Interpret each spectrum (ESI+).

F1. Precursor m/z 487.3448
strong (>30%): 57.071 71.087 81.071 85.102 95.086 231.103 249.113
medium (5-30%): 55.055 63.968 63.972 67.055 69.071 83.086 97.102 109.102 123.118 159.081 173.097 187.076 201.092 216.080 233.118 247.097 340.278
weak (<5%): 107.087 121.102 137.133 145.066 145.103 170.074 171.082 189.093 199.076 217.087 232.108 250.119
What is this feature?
Small ions: 123.118 C9H15+, 109.102 C8H13+. RT 7.6 min.

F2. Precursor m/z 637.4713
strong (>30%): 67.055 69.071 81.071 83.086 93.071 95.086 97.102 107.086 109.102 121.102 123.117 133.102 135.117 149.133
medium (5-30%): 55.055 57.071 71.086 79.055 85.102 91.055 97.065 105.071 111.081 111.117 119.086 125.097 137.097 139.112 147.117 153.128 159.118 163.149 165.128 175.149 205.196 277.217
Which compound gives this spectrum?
Small ions: 165.128 C11H17O+, 163.149 C12H19+, 159.118 C12H15+, 153.128 C10H17O+, 149.133 C11H17+, 147.117 C11H15+, 139.112 C9H15O+, 137.097 C9H13O+, 125.097 C8H13O+, 123.117 C9H15+, 119.086 C9H11+, 111.117 C8H15+, 111.081 C7H11O+, 109.102 C8H13+, 107.086 C8H11+, 105.071 C8H9+, 97.102 C7H13+, 97.065 C6H9O+, 95.086 C7H11+, 93.071 C7H9+, 91.055 C7H7+, 85.102 C6H13+, 83.086 C6H11+, 81.071 C6H9+, 79.055 C6H7+, 71.086 C5H11+, 69.071 C5H9+, 67.055 C5H7+. Commonly read as 91.055 (benzyl or tropylium), though other structures fit. RT 7.5 min.

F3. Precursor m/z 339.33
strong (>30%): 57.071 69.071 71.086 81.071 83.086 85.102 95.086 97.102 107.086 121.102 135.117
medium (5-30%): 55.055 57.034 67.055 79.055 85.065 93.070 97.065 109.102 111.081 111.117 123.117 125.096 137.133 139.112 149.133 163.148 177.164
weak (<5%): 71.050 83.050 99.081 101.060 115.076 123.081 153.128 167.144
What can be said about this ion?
Small ions: 137.133 C10H17+, 125.096 C8H13O+, 123.117 C9H15+, 111.117 C8H15+, 111.081 C7H11O+, 109.102 C8H13+, 107.086 C8H11+, 97.102 C7H13+, 97.065 C6H9O+, 95.086 C7H11+, 93.070 C7H9+, 85.102 C6H13+, 85.065 C5H9O+, 83.086 C6H11+, 81.071 C6H9+, 79.055 C6H7+, 71.086 C5H11+, 69.071 C5H9+, 67.055 C5H7+, 57.071 C4H9+, 57.034 C3H5O+, 55.055 C4H7+. RT 7.6 min.

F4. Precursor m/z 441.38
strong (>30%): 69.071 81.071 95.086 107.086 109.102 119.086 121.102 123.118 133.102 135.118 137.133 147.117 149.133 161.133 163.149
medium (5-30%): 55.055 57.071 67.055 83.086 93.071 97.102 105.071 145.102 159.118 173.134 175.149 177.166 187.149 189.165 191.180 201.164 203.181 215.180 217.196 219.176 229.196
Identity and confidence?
Small ions: 163.149 C12H19+, 161.133 C12H17+, 159.118 C12H15+, 149.133 C11H17+, 147.117 C11H15+, 145.102 C11H13+, 137.133 C10H17+, 123.118 C9H15+, 119.086 C9H11+, 109.102 C8H13+, 107.086 C8H11+, 105.071 C8H9+. RT 7.6 min.

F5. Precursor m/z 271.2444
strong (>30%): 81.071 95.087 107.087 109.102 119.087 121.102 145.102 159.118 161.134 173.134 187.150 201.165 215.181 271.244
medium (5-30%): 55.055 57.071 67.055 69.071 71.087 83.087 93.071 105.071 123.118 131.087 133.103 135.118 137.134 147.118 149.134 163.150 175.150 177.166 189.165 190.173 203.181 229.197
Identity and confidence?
No annotation. RT 7.5 min.

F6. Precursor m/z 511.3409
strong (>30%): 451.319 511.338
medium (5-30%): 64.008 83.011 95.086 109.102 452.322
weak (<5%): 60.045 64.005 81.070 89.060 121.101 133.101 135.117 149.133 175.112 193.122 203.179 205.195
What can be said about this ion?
Small ions: 109.102 C8H13+, 95.086 C7H11+. RT 7.6 min.

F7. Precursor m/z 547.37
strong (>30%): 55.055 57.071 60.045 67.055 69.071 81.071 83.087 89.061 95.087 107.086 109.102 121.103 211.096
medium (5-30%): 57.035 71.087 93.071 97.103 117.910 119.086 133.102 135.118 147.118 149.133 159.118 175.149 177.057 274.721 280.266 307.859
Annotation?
Small ions: 147.118 C11H15+, 119.086 C9H11+. RT 7.5 min.

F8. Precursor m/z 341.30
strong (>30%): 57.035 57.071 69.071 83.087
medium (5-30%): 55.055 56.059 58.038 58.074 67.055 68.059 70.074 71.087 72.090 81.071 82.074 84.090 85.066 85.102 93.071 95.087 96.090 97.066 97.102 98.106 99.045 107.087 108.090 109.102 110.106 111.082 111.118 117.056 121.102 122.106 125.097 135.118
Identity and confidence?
Not annotated. RT 7.5 min.

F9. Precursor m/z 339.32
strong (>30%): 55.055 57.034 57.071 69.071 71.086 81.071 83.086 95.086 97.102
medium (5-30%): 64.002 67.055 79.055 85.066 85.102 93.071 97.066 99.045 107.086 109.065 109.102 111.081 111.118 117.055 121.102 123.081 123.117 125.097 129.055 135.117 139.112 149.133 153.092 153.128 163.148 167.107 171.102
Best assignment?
Small ions: 139.112 C9H15O+, 129.055 C6H9O3+, 125.097 C8H13O+, 123.117 C9H15+, 123.081 C8H11O+, 117.055 C5H9O3+, 111.118 C8H15+, 111.081 C7H11O+, 109.102 C8H13+, 109.065 C7H9O+, 107.086 C8H11+, 99.045 C5H7O2+, 97.102 C7H13+, 97.066 C6H9O+, 95.086 C7H11+, 93.071 C7H9+, 85.102 C6H13+, 85.066 C5H9O+, 83.086 C6H11+, 81.071 C6H9+. RT 7.6 min.

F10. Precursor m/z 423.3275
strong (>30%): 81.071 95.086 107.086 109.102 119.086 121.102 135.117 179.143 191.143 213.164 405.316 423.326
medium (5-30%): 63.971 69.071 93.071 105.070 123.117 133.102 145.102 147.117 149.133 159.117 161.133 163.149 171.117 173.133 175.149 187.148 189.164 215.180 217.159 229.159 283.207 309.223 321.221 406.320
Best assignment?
Small ions: 173.133 C13H17+, 171.117 C13H15+, 163.149 C12H19+, 161.133 C12H17+, 159.117 C12H15+, 149.133 C11H17+, 147.117 C11H15+, 145.102 C11H13+, 123.117 C9H15+, 119.086 C9H11+, 109.102 C8H13+, 107.086 C8H11+, 105.070 C8H9+, 95.086 C7H11+, 93.071 C7H9+, 81.071 C6H9+, 69.071 C5H9+. RT 7.5 min.

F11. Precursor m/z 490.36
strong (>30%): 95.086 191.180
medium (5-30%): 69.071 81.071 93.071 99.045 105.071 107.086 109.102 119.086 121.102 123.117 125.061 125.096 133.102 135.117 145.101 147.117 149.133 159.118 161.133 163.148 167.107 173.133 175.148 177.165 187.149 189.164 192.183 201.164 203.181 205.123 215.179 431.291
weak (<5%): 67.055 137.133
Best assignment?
Ion formula probably C30H49O5+. The selected precursor is its M+1 isotope peak. (p = 0.72). RT 7.6 min.

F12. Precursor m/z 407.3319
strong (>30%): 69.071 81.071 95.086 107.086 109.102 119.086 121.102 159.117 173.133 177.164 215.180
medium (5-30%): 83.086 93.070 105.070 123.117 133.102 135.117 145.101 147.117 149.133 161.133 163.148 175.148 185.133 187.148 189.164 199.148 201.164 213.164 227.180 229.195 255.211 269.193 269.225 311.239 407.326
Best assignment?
Small ions: 173.133 C13H17+, 163.148 C12H19+, 161.133 C12H17+, 159.117 C12H15+, 149.133 C11H17+, 147.117 C11H15+, 145.101 C11H13+, 123.117 C9H15+, 119.086 C9H11+, 109.102 C8H13+, 107.086 C8H11+, 105.070 C8H9+, 95.086 C7H11+, 93.070 C7H9+, 83.086 C6H11+, 81.071 C6H9+, 69.071 C5H9+. RT 7.6 min.

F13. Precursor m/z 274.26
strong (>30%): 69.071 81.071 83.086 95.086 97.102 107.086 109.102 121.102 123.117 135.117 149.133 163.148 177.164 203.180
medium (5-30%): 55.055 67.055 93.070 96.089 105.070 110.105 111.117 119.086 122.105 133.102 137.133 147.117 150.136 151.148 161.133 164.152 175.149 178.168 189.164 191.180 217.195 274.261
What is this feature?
Ion formula probably C20H33+. The selected precursor is its M+1 isotope peak. (p = 0.69). RT 7.4 min.

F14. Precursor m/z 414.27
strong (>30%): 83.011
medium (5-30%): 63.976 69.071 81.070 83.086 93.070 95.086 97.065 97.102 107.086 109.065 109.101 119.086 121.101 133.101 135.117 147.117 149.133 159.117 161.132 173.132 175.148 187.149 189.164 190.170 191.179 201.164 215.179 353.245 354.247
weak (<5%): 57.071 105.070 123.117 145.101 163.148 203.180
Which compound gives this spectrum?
Small ions: 173.132 C13H17+, 161.132 C12H17+, 159.117 C12H15+, 149.133 C11H17+, 147.117 C11H15+, 119.086 C9H11+, 109.101 C8H13+, 109.065 C7H9O+, 107.086 C8H11+, 97.102 C7H13+, 97.065 C6H9O+, 95.086 C7H11+, 93.070 C7H9+, 83.086 C6H11+, 81.070 C6H9+, 69.071 C5H9+. RT 7.6 min.

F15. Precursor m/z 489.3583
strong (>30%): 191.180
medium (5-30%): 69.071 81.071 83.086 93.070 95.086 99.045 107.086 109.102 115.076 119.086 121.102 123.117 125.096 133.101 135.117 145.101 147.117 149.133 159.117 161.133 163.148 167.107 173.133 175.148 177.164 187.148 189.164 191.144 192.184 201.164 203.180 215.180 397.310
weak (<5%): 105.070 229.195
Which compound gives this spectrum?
Small ions: 173.133 C13H17+, 167.107 C10H15O2+, 163.148 C12H19+, 161.133 C12H17+, 159.117 C12H15+, 149.133 C11H17+, 147.117 C11H15+, 145.101 C11H13+, 125.096 C8H13O+, 123.117 C9H15+, 119.086 C9H11+, 115.076 C6H11O2+, 109.102 C8H13+, 107.086 C8H11+, 99.045 C5H7O2+, 95.086 C7H11+, 93.070 C7H9+, 83.086 C6H11+, 81.071 C6H9+, 69.071 C5H9+. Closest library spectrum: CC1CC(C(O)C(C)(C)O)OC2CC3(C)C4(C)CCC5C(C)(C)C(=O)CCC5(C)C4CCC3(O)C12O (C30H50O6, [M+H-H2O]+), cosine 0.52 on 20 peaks; too weak to name it. RT 7.6 min.

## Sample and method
Source: Euphorbiaceae
Instrument: Q-Exactive Plus
Preparation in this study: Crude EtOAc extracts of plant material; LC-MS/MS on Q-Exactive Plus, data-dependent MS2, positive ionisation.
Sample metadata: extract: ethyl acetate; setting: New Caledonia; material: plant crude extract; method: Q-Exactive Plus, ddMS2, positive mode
Dataset: New Caledonian Euphorbiaceae part2
